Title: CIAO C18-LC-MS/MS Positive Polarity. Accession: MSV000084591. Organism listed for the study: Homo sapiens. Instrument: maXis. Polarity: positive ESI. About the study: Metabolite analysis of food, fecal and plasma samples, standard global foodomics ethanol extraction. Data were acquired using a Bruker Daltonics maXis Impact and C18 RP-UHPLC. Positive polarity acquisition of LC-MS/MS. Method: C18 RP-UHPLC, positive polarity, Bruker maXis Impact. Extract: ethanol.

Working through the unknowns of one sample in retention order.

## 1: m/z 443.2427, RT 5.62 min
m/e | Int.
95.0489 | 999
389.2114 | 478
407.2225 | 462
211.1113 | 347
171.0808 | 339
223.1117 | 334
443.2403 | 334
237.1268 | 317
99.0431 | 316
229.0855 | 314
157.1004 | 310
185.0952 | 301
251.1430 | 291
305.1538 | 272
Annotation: Fragments: 211.1113 C15H15O+, 171.0808 C12H11O+, 95.0489 C6H7O+. Likely formula C26H34O6 ([M+H]+, ion C26H35O6+). (p = 0.71).
Chance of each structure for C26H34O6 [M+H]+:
  CC12C(=O)CC3C(C)(C1=CCC2c1ccoc1)C(O)C1OCC2(C)C(O)CC(O)C3(C)C12, p=18%
  CC12CCC3C(C)(C(=O)CC4C(C)(C)C(O)CC(O)C34C)C1=CC(=O)OC2c1ccoc1 (in silico), p=3%
  not listed, p=79%

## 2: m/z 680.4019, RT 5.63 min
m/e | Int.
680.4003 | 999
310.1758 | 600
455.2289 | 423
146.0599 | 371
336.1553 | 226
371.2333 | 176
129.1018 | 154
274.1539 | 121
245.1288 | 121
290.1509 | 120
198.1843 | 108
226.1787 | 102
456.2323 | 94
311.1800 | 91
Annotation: Low-mass fragments fit 129.1018 C6H13N2O+. Formula: undetermined. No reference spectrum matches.

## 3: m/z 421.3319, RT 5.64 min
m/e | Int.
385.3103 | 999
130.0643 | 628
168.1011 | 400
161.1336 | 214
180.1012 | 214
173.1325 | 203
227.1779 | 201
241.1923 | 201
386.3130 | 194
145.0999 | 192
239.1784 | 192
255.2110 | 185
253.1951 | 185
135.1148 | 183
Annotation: Mass differences fit 2 H2O to 385.3103. Peaks explained: 227.1779 C17H23+, 173.1325 C13H17+, 145.0999 C11H13+. Composition C26H45O4+; not identified further.

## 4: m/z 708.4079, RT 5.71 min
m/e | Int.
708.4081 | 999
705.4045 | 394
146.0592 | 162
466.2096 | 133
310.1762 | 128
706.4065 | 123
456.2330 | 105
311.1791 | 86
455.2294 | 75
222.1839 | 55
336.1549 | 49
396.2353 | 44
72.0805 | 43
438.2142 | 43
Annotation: Low-mass fragments fit 72.0805 C4H10N+. Formula: undetermined. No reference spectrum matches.

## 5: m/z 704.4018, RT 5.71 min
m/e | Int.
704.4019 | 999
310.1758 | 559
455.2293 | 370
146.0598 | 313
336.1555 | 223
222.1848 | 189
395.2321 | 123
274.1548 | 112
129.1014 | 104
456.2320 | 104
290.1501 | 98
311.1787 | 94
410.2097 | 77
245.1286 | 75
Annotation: Formula: undetermined. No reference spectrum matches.

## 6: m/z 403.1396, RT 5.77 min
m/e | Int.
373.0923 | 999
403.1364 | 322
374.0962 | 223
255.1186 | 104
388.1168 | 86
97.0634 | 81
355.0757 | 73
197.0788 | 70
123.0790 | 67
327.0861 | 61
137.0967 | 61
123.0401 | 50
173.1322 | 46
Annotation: Fragment formulas: 327.0861 C18H15O6+, 173.1322 C13H17+. Likely formula C21H22O8 ([M+H]+, ion C21H23O8+).

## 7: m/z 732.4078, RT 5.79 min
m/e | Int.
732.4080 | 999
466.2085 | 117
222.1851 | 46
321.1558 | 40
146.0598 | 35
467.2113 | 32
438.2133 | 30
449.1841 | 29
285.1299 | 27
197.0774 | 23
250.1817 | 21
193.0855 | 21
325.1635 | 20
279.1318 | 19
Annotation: Formula: undetermined. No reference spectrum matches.

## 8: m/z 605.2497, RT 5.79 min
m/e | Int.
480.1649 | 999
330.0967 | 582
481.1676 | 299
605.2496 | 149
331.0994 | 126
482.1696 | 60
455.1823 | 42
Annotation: Formula: undetermined. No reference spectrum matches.

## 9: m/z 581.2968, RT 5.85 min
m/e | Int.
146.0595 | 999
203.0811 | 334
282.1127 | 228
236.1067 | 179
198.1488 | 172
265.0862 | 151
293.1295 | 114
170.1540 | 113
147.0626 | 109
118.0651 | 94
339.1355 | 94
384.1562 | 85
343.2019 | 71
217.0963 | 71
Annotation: Fragment formulas: 203.0811 C11H11N2O2+, 146.0595 C9H8NO+. Ion formula probably C31H41N4O7+. (p = 0.74)

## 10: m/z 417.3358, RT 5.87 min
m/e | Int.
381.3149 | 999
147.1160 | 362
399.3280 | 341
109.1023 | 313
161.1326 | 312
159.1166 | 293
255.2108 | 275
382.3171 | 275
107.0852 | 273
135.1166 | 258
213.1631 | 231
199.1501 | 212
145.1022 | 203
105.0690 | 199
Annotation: Fragments: 381.3149 C27H41O+, 255.2108 C19H27+, 161.1326 C12H17+, 159.1166 C12H15+, 147.1160 C11H15+, 107.0852 C8H11+. Likely formula C27H48O5 ([M+H-2H2O]+, ion C27H45O3+). Class: Steroids and steroid derivatives. (p = 0.86).
Chance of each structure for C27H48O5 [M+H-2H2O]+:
  CC(CO)CC(O)CC(C)C1CCC2C3C(O)CC4CC(O)CCC4(C)C3CC(O)C12C, p=6%
  Latimerol, CC(CCCC(CO)CO)C1CCC2C3C(O)CC4CC(O)CCC4(C)C3CC(O)C12C, p=5%
  5beta-Bufol, CC(CCCC(C)(O)CO)C1CCC2C3C(O)CC4CC(O)CCC4(C)C3CC(O)C12C, p=4%
  not listed, p=85%

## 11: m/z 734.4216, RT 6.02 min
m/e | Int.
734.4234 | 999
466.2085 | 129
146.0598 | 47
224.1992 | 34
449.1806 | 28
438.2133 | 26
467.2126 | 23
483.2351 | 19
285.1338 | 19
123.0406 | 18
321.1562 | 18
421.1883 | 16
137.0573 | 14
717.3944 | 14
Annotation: Mass differences fit NH3 to 717.3944. Formula: undetermined. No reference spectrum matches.

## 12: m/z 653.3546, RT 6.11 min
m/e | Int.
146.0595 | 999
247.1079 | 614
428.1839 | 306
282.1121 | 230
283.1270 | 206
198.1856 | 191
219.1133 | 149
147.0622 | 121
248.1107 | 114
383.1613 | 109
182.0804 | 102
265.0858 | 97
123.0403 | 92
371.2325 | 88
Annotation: Formula: undetermined. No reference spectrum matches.

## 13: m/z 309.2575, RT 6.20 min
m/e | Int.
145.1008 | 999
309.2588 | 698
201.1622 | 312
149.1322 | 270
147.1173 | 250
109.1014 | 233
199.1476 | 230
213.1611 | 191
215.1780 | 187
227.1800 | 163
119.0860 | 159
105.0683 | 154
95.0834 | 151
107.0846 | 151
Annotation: Low-mass fragments fit 149.1322 C11H17+, 145.1008 C11H13+, 109.1014 C8H13+, 107.0846 C8H11+. Formula: undetermined. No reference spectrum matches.

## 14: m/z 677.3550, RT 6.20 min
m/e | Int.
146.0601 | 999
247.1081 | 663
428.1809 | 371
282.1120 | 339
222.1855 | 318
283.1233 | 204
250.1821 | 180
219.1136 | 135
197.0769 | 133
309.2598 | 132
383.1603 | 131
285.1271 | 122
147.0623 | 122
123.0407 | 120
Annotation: Formula: undetermined. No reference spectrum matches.

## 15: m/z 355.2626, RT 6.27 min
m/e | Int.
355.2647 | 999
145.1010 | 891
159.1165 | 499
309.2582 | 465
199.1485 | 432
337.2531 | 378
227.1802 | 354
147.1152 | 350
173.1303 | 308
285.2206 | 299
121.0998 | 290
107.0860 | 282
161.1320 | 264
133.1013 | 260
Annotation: Low-mass fragments fit 161.1320 C12H17+, 159.1165 C12H15+, 145.1010 C11H13+, 133.1013 C10H13+. Formula: undetermined. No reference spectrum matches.

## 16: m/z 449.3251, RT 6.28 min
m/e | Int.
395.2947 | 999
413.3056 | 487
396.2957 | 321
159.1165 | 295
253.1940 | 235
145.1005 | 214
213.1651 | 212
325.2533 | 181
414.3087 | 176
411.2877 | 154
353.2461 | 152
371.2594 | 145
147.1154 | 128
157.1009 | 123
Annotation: Composition C27H45O5+; not identified further.

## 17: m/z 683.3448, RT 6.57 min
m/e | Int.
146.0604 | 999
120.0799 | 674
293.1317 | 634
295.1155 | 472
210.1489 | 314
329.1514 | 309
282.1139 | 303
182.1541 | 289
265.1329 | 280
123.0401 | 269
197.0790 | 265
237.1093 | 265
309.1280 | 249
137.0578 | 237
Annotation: Low-mass fragments fit 120.0799 C8H10N+. Often a marker: 120.0799 (phenylalanine immonium); isomers are possible. Formula: undetermined. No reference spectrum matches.

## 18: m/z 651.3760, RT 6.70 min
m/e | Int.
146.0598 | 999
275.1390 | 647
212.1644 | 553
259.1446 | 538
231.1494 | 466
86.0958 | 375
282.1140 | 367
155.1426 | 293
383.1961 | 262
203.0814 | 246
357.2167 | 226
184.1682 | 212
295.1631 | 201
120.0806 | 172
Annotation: Low-mass fragments fit 155.1426 C10H19O+, 120.0806 C8H10N+, 86.0958 C5H12N+. Often a marker: 120.0806 (phenylalanine immonium), 86.0958 (leucine or isoleucine immonium); isomers are possible. Formula: undetermined. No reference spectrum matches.

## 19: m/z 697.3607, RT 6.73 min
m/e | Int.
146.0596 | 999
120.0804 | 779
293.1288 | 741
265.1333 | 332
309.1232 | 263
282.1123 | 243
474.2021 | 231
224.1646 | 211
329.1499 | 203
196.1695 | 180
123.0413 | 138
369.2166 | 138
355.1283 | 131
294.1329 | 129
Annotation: Assigned ions: 309.1232 C18H17N2O3+, 265.1333 C17H17N2O+, 146.0596 C9H8NO+, 120.0804 C8H10N+. Ion formula probably C40H49N4O7+. (p = 0.65)

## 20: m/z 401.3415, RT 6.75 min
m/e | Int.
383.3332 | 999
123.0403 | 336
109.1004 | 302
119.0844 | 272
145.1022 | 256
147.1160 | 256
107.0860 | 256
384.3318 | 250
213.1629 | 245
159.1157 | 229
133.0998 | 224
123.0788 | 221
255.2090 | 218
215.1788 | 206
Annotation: Peaks explained: 147.1160 C11H15+, 119.0844 C9H11+, 109.1004 C8H13+. Composition C27H45O2+; not identified further.

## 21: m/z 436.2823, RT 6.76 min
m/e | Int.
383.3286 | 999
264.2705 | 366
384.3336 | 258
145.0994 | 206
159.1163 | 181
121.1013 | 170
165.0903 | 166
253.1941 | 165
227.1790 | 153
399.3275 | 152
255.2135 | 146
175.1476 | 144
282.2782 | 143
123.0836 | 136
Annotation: Ion formula probably C21H43NO6P+. Another ion of the same compound would help confirm this.

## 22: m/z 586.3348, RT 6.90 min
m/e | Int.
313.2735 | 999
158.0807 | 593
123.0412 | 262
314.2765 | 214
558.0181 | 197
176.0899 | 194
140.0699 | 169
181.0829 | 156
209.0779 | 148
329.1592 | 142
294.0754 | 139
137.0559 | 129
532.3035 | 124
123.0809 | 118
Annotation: Low-mass fragments fit 158.0807 C7H12NO3+, 140.0699 C7H10NO2+. Formula: undetermined. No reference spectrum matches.

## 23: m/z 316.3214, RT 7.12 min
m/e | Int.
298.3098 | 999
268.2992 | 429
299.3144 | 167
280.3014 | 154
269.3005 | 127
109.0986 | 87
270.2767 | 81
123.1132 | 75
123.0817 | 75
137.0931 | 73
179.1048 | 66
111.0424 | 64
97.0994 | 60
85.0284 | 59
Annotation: Mass differences fit H2O to 298.3098. Assigned ions: 298.3098 C19H40NO+, 268.2992 C18H38N+. Ion formula probably C19H42NO2+. (p = 0.87)

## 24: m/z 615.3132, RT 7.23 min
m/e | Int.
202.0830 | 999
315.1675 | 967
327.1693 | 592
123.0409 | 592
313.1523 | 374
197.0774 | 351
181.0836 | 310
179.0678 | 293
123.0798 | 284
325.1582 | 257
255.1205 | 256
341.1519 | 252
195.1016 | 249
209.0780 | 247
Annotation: Formula: undetermined. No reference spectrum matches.

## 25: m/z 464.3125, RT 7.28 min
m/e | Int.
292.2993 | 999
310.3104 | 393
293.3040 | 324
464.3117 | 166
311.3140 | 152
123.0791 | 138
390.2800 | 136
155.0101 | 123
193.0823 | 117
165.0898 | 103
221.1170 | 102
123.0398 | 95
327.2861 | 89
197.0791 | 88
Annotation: Main product ions: 310.3104 C20H40NO+, 292.2993 C20H38N+, 165.0898 C10H13O2+, 155.0101 C3H8O5P+. Tentatively the lipid LPE O-18:2 (C23H46NO6P, [M+H]+). (p = 0.61)

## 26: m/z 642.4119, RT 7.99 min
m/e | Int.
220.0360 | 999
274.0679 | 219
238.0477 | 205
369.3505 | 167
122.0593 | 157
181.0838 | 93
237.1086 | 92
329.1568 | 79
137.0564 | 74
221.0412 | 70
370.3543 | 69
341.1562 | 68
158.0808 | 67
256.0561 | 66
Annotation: Low-mass fragments fit 158.0808 C7H12NO3+, 122.0593 C7H8NO+. Formula: undetermined. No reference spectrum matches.

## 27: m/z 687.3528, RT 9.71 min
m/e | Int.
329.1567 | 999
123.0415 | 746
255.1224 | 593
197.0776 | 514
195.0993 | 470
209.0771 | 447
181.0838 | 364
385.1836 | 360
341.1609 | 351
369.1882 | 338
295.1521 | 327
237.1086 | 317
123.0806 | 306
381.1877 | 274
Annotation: Formula: undetermined. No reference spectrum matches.

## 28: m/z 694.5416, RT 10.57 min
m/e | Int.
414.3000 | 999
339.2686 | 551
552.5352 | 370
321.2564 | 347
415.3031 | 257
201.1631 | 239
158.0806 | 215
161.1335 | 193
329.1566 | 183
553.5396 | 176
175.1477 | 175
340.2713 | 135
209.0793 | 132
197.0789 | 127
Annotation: Main product ions: 414.3000 C26H40NO3+, 321.2564 C24H33+, 201.1631 C15H21+, 175.1477 C13H19+, 158.0806 C7H12NO3+. [M+H-H2O]+ of C44H73NO6; a weak lead is CCCCCC=CCC=CCCCCCCCC(=O)OC1CCC2(C)C(CCC3C2CC(O)C2(C)C(C(C)CCC(=O)NCC(=O)O)CCC32)C1 or something close to it. (p = 0.52).
Chance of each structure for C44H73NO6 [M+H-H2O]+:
  CCCCCC=CCC=CCCCCCCCC(=O)OC1CCC2(C)C(CCC3C2CC(O)C2(C)C(C(C)CCC(=O)NCC(=O)O)CCC32)C1, p=52%
  not listed, p=48%

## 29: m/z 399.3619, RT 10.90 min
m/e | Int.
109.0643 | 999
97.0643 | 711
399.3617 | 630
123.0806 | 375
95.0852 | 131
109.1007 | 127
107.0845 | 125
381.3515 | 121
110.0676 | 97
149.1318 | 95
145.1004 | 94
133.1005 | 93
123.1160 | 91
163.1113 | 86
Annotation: Mass differences fit H2O to 381.3515. Fragments: 381.3515 C28H45+, 109.1007 C8H13+, 109.0643 C7H9O+, 107.0845 C8H11+, 97.0643 C6H9O+, 95.0852 C7H11+. [M+H]+ of C28H46O; best candidate, uncertain: campest-4-en-3-one, CC(C)C(C)CCC(C)C1CCC2C3CCC4=CC(=O)CCC4(C)C3CCC12C. Class: Steroids and steroid derivatives. (p = 0.68).
Chance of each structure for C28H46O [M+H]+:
  campest-4-en-3-one, CC(C)C(C)CCC(C)C1CCC2C3CCC4=CC(=O)CCC4(C)C3CCC12C, p=68%
  CCC(C)CCCC(C)C1CCC2C3CCC4=CC(=O)CCC4(C)C3CCC12C, p=3%
  not listed, p=29%

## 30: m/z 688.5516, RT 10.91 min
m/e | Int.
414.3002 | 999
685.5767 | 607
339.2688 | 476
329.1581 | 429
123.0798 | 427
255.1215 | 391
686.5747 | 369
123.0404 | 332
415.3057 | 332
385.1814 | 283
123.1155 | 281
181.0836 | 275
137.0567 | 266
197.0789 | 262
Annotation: Fragment formulas: 414.3002 C26H40NO3+, 255.1215 C13H19O5+, 123.1155 C9H15+. [M+H]+ of C42H73NO6; a weak lead is CCCCCCCCCCCCCCCC(=O)OC1CCC2(C)C(CCC3C2CC(O)C2(C)C(C(C)CCC(=O)NCC(=O)O)CCC32)C1 or something close to it.

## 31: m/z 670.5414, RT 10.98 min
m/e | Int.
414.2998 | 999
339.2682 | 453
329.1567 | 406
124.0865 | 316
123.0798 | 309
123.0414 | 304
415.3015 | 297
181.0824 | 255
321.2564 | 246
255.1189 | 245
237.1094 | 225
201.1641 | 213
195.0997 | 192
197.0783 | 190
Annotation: Low-mass fragments fit 124.0865 C6H10N3+. Formula: undetermined. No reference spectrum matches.
